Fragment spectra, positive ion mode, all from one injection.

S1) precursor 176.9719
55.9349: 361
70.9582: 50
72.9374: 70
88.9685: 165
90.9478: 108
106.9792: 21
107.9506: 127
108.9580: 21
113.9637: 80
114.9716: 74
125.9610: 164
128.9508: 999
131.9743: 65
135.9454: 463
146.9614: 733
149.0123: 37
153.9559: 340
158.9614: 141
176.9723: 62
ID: Reads as inorganic or metal-containing ion. Observed at 708 s.

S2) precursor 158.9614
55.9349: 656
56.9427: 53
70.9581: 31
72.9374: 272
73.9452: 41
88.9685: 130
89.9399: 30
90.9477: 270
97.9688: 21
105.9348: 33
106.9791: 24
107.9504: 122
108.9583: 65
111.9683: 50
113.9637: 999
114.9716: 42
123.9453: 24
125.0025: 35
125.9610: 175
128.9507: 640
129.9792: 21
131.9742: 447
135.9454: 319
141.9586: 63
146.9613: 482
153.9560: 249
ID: Reads as inorganic or metal-containing ion. Observed at 706 s.

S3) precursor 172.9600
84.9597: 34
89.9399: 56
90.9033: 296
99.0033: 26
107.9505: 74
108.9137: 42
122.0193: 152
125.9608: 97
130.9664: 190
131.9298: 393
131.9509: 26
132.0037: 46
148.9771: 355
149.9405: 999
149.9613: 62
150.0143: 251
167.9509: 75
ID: Reads as inorganic or metal-containing ion. Observed at 703 s.

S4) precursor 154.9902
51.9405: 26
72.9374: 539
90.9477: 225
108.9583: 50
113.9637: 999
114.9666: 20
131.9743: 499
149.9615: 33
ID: Reads as inorganic or metal-containing ion. Observed at 706 s.

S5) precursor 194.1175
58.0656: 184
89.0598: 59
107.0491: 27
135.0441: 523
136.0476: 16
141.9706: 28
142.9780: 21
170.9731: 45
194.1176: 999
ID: [M]+ of C11H16NO2; best candidate, uncertain: (4-carboxyphenyl)methyl-trimethylazanium, C[N+](C)(C)Cc1ccc(C(=O)O)cc1. Observed at 707 s.
Candidates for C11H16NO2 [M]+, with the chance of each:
- (4-carboxyphenyl)methyl-trimethylazanium, C[N+](C)(C)Cc1ccc(C(=O)O)cc1 (0.56)
- (3-carboxyphenyl)methyl-trimethylazanium, C[N+](C)(C)Cc1cccc(C(=O)O)c1 (0.06)
- something else (0.38)
Peak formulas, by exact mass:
- m/z 58.0656 C3H8N+
- m/z 107.0491 C7H7O+ (loss of C4H9NO)
- m/z 135.0441 C8H7O2+ (loss of C3H9N)
- m/z 194.1176 precursor

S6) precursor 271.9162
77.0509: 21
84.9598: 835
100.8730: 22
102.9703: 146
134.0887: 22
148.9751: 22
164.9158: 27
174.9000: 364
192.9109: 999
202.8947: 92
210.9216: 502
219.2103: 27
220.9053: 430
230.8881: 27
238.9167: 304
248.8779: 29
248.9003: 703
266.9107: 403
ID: Reads as inorganic or metal-containing ion. Observed at 704 s.

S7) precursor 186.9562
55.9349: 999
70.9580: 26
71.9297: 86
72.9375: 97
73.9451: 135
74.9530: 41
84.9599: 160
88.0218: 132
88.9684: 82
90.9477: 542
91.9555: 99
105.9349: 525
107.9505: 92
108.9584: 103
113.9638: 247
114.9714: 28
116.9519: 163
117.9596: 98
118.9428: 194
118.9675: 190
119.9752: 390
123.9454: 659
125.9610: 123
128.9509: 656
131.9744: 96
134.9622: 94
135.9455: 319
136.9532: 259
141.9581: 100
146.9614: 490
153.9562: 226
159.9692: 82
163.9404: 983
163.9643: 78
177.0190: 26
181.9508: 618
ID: Reads as inorganic or metal-containing ion. Observed at 704 s.

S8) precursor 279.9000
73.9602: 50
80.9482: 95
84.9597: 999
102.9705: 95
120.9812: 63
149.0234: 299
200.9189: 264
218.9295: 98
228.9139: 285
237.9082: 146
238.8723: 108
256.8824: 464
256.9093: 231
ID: Reads as inorganic or metal-containing ion. Observed at 705 s.

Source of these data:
Mass spectrometer: Q Exactive
Sample: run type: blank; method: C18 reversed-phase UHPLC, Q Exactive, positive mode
Study: EMP 500 Metabolomics
Keywords: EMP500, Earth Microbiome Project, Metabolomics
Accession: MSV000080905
